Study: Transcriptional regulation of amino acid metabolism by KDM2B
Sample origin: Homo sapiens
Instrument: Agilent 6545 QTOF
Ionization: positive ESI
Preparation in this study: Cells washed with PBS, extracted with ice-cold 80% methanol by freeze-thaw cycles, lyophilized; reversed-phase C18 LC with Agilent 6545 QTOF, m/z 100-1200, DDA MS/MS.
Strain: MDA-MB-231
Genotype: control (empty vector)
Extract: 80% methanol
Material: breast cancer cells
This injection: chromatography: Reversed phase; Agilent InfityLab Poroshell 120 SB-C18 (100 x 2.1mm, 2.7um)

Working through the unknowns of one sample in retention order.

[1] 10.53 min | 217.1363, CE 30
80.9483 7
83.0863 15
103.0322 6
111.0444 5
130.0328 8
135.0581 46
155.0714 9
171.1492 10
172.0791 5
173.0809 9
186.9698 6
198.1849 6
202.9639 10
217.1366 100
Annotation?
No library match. No formula scored well. Mass differences fit C2H7N to 172.0791. Low-mass fragments fit 83.0863 C6H11+.

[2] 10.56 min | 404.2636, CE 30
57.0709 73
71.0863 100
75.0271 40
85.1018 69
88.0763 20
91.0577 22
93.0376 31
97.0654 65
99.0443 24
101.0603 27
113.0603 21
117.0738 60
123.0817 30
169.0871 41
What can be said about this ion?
Tentative composition C20H38NO7+. A better scan would help confirm this. Estimated probability 0.69.
Peaks: 57.0709 C4H9+; 71.0863 C5H11+; 85.1018 C6H13+; 88.0763 C4H10NO+; 97.0654 C6H9O+; 99.0443 C5H7O2+; 101.0603 C5H9O2+; 113.0603 C6H9O2+; 123.0817 C8H11O+; 169.0871 C9H13O3+

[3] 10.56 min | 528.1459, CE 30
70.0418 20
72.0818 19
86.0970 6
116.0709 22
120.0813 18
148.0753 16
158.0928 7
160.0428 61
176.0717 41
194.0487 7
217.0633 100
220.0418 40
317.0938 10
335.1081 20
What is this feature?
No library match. No formula scored well. Low-mass fragments fit 158.0928 C6H12N3O2+, 120.0813 C8H10N+, 116.0709 C5H10NO2+, 86.0970 C5H12N+.

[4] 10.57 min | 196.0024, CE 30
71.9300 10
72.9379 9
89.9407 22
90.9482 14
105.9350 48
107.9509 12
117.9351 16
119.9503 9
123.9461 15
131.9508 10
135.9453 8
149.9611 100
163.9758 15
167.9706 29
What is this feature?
Reads as inorganic or metal-containing ion. Estimated probability 0.80.

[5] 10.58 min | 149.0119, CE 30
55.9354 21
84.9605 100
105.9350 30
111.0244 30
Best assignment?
Reads as inorganic or metal-containing ion. Estimated probability 0.80.

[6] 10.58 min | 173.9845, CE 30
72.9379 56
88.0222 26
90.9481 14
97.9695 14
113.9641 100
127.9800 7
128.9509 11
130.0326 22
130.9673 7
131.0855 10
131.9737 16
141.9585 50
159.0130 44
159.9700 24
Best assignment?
Reads as inorganic or metal-containing ion. Estimated probability 0.80.

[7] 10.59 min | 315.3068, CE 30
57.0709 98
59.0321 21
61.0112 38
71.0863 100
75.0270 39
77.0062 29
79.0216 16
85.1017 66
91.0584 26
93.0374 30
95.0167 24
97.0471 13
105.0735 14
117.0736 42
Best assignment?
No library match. No formula scored well. Low-mass fragments fit 85.1017 C6H13+, 71.0863 C5H11+.

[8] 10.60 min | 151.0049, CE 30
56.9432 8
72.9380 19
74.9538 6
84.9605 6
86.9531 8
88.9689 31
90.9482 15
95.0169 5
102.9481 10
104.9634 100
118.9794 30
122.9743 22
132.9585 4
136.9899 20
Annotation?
Reads as inorganic or metal-containing ion. Estimated probability 0.80.

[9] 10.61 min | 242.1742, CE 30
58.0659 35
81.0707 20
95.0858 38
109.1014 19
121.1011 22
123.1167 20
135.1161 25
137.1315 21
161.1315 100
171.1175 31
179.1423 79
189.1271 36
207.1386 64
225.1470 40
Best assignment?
The ion is C13H24NO3+. Estimated probability 0.99.
Peaks: 58.0659 C3H8N+; 81.0707 C6H9+; 95.0858 C7H11+; 109.1014 C8H13+; 121.1011 C9H13+; 123.1167 C9H15+; 171.1175 C13H15+ (H9NO3 lost); 189.1271 C13H17O+ (2 H2O + NH3 lost); 207.1386 C13H19O2+ (H2O + NH3 lost)

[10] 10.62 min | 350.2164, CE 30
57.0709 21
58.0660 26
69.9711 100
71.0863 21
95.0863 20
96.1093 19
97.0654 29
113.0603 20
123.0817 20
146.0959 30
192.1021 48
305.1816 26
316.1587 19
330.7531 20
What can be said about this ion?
Tentative composition C16H32NO7+. A better scan would help confirm this. Estimated probability 0.72.
Peaks: 57.0709 C4H9+; 58.0660 C3H8N+; 71.0863 C5H11+; 95.0863 C7H11+; 97.0654 C6H9O+; 113.0603 C6H9O2+; 123.0817 C8H11O+; 192.1021 C11H14NO2+

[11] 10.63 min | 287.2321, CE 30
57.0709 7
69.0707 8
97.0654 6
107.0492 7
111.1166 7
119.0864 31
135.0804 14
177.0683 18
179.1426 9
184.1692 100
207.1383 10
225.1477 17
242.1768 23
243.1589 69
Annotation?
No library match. No formula scored well. Mass differences fit C2H7N to 242.1768. Low-mass fragments fit 97.0654 C6H9O+.

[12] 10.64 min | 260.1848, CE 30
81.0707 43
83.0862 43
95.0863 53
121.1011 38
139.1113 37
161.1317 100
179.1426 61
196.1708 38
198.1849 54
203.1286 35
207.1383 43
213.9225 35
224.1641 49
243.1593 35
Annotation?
Tentative composition C13H26NO4+. Estimated probability 0.89.
Peaks: 81.0707 C6H9+; 83.0862 C6H11+; 95.0863 C7H11+; 121.1011 C9H13+; 139.1113 C9H15O+; 196.1708 C12H22NO+ (CH2O2 + H2O lost); 203.1286 C10H19O4+ (C3H7N lost); 207.1383 C13H19O2+ (2 H2O + NH3 lost); 243.1593 C13H23O4+ (NH3 lost)

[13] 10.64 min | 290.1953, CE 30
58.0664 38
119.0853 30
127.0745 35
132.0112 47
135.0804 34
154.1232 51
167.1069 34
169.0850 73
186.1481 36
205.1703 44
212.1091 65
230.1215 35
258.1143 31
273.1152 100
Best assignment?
Tentative composition C14H28NO5+. The call may need more than this one scan.

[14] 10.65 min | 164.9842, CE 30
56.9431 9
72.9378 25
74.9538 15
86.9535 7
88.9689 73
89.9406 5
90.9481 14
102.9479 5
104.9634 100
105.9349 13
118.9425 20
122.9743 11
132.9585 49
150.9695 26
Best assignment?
Reads as inorganic or metal-containing ion. Estimated probability 0.80.

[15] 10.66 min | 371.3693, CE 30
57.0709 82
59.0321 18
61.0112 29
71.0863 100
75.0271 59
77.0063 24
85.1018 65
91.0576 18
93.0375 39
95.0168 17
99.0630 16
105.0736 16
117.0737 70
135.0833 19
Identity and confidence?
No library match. No formula scored well. Low-mass fragments fit 85.1018 C6H13+, 71.0863 C5H11+.

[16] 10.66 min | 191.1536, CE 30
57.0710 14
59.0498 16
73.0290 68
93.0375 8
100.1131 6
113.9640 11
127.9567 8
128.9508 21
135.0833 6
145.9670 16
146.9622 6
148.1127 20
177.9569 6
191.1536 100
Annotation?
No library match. No formula scored well. Low-mass fragments fit 148.1127 C10H14N+.

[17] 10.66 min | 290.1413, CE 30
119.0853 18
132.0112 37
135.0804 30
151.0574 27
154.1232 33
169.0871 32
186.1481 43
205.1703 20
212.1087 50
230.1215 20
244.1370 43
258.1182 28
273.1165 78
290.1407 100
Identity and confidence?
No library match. No formula scored well. Mass differences fit NH3 to 273.1165, CH2O2 to 244.1370, C2H4O2 to 230.1215. Low-mass fragments fit 154.1232 C9H16NO+.

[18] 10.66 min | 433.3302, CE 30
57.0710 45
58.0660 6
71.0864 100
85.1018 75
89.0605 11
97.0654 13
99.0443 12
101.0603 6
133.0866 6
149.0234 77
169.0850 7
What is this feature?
Likely formula C27H44O4 ([M+H]+, ion C27H45O4+). Estimated probability 0.91.
Peaks: 57.0710 C4H9+; 71.0864 C5H11+; 85.1018 C6H13+; 97.0654 C6H9O+; 99.0443 C5H7O2+; 101.0603 C5H9O2+; 149.0234 C8H5O3+
Ranked candidates for C27H44O4 [M+H]+: 0.14 CC(C)CCCCCCCOC(=O)c1ccccc1C(=O)OCCCCCCC(C)C; 0.09 2-O-decyl 1-O-nonyl benzene-1,2-dicarboxylate, CCCCCCCCCCOC(=O)c1ccccc1C(=O)OCCCCCCCCC; 0.77 not listed

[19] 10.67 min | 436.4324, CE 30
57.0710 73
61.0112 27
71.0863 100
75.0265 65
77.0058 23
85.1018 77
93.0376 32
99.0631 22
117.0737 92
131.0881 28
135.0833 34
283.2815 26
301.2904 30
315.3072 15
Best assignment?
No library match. No formula scored well. Low-mass fragments fit 85.1018 C6H13+.

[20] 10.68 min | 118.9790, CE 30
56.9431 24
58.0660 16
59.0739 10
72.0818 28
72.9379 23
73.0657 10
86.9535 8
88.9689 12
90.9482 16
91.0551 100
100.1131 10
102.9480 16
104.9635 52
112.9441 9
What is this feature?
Reads as inorganic or metal-containing ion. A better scan would help confirm this. Estimated probability 0.78.

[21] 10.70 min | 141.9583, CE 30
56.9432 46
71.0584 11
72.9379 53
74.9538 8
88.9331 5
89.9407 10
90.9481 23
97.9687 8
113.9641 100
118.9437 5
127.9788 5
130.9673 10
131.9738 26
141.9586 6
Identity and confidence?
Reads as inorganic or metal-containing ion. Estimated probability 0.80.

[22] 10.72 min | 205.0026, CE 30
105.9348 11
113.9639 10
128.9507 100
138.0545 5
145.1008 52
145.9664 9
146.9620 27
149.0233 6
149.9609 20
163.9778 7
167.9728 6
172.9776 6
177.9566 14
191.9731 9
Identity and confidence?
Reads as inorganic or metal-containing ion. Estimated probability 0.80.

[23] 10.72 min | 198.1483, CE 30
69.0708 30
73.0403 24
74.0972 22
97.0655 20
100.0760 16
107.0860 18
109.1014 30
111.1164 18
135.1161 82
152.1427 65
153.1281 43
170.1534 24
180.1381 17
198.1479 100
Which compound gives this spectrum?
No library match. No formula scored well. Mass differences fit H2O to 180.1381, CO to 170.1534, CH3NO to 153.1281, C3H9NO2 to 107.0860. Low-mass fragments fit 153.1281 C10H17O+, 109.1014 C8H13+, 107.0860 C8H11+, 100.0760 C5H10NO+, 97.0655 C6H9O+.

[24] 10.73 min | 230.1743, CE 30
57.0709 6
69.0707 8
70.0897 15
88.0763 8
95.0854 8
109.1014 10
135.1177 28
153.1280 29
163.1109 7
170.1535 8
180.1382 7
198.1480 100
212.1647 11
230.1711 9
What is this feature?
Likely formula C12H23NO3 ([M+H]+, ion C12H24NO3+).

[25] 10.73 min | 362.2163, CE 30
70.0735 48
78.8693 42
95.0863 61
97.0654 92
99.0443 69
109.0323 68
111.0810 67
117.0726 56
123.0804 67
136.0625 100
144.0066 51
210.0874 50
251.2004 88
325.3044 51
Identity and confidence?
Tentative composition C17H32NO7+. A better scan would help confirm this.

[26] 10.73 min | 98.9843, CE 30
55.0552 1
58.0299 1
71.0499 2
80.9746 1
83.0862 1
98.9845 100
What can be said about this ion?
The ion is C2H4KO2+. May be an in-source fragment.

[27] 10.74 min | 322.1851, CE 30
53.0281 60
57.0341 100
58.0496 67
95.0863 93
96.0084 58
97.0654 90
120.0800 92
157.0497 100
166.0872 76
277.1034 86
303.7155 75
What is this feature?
Tentative composition C14H28NO7+. A better scan would help confirm this. Estimated probability 0.72.
Peaks: 57.0341 C3H5O+; 95.0863 C7H11+; 96.0084 C4H2NO2+; 97.0654 C6H9O+; 157.0497 C7H9O4+; 166.0872 C9H12NO2+

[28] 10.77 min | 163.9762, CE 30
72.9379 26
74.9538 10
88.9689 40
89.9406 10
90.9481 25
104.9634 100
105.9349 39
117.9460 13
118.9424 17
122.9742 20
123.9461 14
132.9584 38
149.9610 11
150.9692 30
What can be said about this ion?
Reads as inorganic or metal-containing ion. Estimated probability 0.80.

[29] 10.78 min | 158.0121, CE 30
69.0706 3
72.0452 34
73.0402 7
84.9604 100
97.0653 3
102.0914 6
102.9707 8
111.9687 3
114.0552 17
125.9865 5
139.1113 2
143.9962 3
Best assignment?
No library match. No formula scored well.
